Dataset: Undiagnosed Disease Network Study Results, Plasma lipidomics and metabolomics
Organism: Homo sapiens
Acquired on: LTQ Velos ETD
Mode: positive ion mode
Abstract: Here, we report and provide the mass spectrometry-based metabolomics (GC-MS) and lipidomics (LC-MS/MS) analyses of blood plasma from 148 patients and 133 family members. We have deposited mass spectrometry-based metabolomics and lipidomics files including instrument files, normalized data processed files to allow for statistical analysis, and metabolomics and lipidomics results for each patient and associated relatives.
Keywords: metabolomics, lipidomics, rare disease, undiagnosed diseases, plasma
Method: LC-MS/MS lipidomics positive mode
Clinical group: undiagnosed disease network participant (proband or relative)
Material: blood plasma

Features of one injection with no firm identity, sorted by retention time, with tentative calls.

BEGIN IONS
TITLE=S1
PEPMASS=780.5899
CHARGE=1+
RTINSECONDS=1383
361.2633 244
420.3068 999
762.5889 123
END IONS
Best ion formula, uncertain: C45H83NO7P+. This scan alone may not settle the call.

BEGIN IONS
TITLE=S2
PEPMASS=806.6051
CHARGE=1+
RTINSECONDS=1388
361.2202 103
387.2408 366 C23H33NO4+•
392.2327 129
415.2834 46 C26H39O4+
420.2805 999
446.3098 596
665.5575 92
788.5640 193
END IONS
Composition C47H85NO7P+; not identified further. This scan alone may not settle the call. (p = 0.97)

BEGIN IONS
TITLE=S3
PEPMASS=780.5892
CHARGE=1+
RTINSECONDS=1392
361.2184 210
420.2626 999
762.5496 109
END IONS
Composition C45H83NO7P+; not identified further. This scan alone may not settle the call. (p = 0.98)

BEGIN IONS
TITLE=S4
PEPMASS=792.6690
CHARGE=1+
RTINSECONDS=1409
184.0732 41
252.2685 118 C17H34N+
264.2684 999 C18H34N+
282.2788 111 C18H36NO+
614.6237 48 C42H80NO+
END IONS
Likely the lipid HexCer 42:2;O2 (C48H91NO8, [M+H-H2O]+). (p = 0.82)

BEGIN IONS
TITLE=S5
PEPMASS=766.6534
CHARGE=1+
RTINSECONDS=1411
264.2289 688
574.5572 47 C38H72NO2+
586.5671 999 C40H74O2+•
588.5718 160
604.5511 288 C35H74NO6+
END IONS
Likely the lipid HexCer 40:1;O2 (C46H89NO8, [M+H-H2O]+). This scan alone may not settle the call. (p = 0.79)

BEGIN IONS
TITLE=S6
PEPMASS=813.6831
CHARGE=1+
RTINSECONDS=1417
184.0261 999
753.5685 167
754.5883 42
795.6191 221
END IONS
Best ion formula, uncertain: C47H94N2O6P+. This scan alone may not settle the call.

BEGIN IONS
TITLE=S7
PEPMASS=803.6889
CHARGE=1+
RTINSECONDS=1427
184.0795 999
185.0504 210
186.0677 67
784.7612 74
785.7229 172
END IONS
Best ion formula, uncertain: C46H94N2O6P+. What was isolated is the M+2 isotope of that ion.

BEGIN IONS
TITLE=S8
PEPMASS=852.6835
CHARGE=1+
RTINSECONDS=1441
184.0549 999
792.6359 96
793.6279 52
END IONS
Best ion formula, uncertain: C50H95NO7P+. This scan alone may not settle the call. Some main peaks are unassigned, so the spectrum may be mixed.

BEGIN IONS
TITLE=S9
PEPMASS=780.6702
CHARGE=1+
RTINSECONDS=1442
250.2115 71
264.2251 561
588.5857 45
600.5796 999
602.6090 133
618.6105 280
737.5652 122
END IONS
Composition C47H90NO7+; not identified further. This scan alone may not settle the call.

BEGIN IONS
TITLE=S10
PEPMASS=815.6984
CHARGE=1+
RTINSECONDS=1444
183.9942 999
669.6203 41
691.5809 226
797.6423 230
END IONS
Composition C47H96N2O6P+; not identified further.

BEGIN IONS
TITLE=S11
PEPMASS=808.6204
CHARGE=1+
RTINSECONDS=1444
361.2711 172
448.3537 999 C24H51NO4P+
790.6136 107
END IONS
Composition C47H87NO7P+; not identified further. Likely class: Glycerophospholipids. This scan alone may not settle the call. (p = 0.97)

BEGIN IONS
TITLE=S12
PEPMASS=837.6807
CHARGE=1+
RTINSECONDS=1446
146.9819 101 C2H5NaO4P+
654.6163 999
778.6087 470 C44H86NNaO6P+
837.6816 43 C47H95N2NaO6P+ precursor
END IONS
Likely the lipid SM 42:1;O2 (C47H95N2O6P, [M+Na]+). (p = 0.83)

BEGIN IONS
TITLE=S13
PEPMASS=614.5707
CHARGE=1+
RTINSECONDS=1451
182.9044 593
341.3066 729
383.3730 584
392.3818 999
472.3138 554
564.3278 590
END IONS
Best ion formula, uncertain: C37H76NO5+.

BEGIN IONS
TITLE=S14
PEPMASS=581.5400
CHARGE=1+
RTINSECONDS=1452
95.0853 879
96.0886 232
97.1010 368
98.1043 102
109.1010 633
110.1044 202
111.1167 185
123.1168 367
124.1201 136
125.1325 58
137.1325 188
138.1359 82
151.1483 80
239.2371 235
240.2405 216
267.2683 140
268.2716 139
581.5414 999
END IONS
Best ion formula, uncertain: C37H71O4+. What was isolated is the M+2 isotope of that ion. (p = 0.69)

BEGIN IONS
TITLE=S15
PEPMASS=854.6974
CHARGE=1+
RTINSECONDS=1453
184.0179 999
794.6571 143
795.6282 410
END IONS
Best ion formula, uncertain: C50H97NO7P+. This scan alone may not settle the call. Some main peaks are unassigned, so the spectrum may be mixed.

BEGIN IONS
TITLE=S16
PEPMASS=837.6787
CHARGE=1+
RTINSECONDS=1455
146.9818 102 C2H5NaO4P+
654.6160 999
778.6082 435 C44H86NNaO6P+
END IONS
Likely the lipid SM 42:1;O2 (C47H95N2O6P, [M+Na]+). (p = 0.83)

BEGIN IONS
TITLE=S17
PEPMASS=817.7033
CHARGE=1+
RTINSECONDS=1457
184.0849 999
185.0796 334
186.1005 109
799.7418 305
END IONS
Best ion formula, uncertain: C47H96N2O6P+. What was isolated is the M+2 isotope of that ion. (p = 0.61)

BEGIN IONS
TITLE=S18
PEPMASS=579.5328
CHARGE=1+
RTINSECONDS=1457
95.0852 465 C7H11+
97.1009 185 C7H13+
109.1010 345 C8H13+
111.1167 88 C8H15+
123.1167 194 C9H15+
125.1324 26 C9H17+
137.1324 98 C10H17+
151.1480 44 C11H19+
165.1634 28 C12H21+
221.2253 29 C16H29+
239.2370 147 C16H31O+
249.2573 27 C18H33+
267.2683 73 C18H35O+
579.5343 999 C37H71O4+ precursor
END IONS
Best ion formula, uncertain: C37H71O4+.

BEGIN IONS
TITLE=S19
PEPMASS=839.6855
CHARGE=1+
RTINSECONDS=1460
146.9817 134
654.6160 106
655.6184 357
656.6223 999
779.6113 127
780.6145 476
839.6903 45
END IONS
Best ion formula, uncertain: C47H95N2NaO6P+. What was isolated is the M+2 isotope of that ion. (p = 0.66)

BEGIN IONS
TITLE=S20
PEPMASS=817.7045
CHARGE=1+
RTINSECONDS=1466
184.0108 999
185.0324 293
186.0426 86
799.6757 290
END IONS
Best ion formula, uncertain: C47H96N2O6P+. What was isolated is the M+2 isotope of that ion.

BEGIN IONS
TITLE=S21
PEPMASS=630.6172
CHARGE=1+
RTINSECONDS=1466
252.2687 121 C17H34N+
264.2686 999 C18H34N+
282.2791 190 C18H36NO+
END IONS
Tentatively the lipid Cer 42:2;O2 (C42H81NO3, [M+H-H2O]+). (p = 0.67)

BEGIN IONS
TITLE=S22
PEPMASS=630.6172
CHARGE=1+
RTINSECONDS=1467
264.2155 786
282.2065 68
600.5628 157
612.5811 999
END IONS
Composition C42H80NO2+; not identified further. This scan alone may not settle the call.

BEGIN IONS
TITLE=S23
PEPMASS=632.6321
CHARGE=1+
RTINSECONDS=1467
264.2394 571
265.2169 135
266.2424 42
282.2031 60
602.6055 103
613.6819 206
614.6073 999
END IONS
Composition C42H82NO2+; not identified further. This scan alone may not settle the call. Some main peaks are unassigned, so the spectrum may be mixed.

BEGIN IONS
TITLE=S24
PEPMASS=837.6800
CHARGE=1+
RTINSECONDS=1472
146.9818 102 C2H5NaO4P+
654.6161 999
778.6083 424 C44H86NNaO6P+
837.6829 60 C47H95N2NaO6P+ precursor
END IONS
Likely the lipid SM 42:1;O2 (C47H95N2O6P, [M+Na]+). (p = 0.83)

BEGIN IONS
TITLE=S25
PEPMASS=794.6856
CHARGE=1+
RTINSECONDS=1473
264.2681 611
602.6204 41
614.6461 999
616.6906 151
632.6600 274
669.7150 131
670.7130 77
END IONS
Composition C48H92NO7+; not identified further. This scan alone may not settle the call.
